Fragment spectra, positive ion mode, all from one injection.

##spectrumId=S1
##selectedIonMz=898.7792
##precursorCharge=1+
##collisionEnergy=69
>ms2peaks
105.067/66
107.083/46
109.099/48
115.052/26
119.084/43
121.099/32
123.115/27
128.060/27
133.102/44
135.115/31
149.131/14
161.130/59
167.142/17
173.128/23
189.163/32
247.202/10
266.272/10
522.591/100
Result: The ion is C57H104NO6+. This scan alone may not settle the call. Observed at 61 s.

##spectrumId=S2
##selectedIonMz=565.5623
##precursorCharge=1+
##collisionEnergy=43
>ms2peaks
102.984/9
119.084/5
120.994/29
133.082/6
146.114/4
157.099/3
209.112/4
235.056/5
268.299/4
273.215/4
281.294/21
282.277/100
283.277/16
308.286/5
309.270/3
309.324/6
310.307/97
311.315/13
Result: [M+H]+ of C36H72N2O2; a weak lead is N-[2-(hexadecanoylamino)ethyl]octadecanamide, CCCCCCCCCCCCCCCCCC(=O)NCCNC(=O)CCCCCCCCCCCCCCC or something close to it. This scan alone may not settle the call. (p = 0.61). Observed at 57 s.
Ranked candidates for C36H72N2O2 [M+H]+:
  0.61 N-[2-(hexadecanoylamino)ethyl]octadecanamide, CCCCCCCCCCCCCCCCCC(=O)NCCNC(=O)CCCCCCCCCCCCCCC
  0.39 not listed
Fragment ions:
  119.084 C9H11+
  282.277 C18H36NO+
  309.324 C20H41N2+
  310.307 C20H40NO+

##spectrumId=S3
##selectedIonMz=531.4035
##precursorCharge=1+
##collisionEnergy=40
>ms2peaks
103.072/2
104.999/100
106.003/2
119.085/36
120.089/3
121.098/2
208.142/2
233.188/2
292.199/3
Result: By mass alone: 119.085 C9H11+. Candidate ion formulas, none certain: C30H59O5S+ (49% of fragment height). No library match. Observed at 58 s.

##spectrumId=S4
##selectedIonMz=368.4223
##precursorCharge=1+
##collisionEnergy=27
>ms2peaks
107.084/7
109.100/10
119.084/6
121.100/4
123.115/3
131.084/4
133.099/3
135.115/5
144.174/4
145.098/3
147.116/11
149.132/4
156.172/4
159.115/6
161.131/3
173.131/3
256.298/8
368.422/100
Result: Likely formula C25H54N ([M]+, ion C25H54N+). Observed at 58 s.

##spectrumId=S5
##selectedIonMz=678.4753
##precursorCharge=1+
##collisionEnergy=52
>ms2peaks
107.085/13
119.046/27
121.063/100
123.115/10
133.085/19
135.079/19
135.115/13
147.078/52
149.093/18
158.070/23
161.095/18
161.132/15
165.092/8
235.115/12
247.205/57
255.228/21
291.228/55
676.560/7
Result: By mass alone: 158.070 C9H8N3+, 135.079 C9H11O+, 123.115 C9H15+, 121.063 C8H9O+. No confident formula. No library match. Observed at 62 s.

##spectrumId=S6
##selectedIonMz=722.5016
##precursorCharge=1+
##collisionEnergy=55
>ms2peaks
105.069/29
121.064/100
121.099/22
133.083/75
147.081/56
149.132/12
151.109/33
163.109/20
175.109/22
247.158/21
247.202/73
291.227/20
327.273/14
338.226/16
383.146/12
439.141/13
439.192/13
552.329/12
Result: By mass alone: 121.064 C8H9O+, 105.069 C8H9+. No confident formula. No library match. Observed at 63 s.

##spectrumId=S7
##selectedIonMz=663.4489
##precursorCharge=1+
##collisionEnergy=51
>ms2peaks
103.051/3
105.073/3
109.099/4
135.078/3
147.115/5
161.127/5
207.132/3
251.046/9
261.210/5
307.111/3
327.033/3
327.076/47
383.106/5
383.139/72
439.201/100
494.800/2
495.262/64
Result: The ion is C42H64O4P+. Observed at 60 s.

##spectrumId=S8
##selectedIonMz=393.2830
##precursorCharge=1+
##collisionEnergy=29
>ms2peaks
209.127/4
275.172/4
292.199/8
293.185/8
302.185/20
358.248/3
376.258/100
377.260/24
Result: The ion is C21H37N4O3+. Observed at 62 s.

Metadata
Sample origin: Homo sapiens
MS platform: Agilent 6550 QTOF
Sample: method: HILIC positive mode; clinical group: unexplained infertility; material: follicular fluid; sample source: Follicular fluid; fertility status: UI
Study: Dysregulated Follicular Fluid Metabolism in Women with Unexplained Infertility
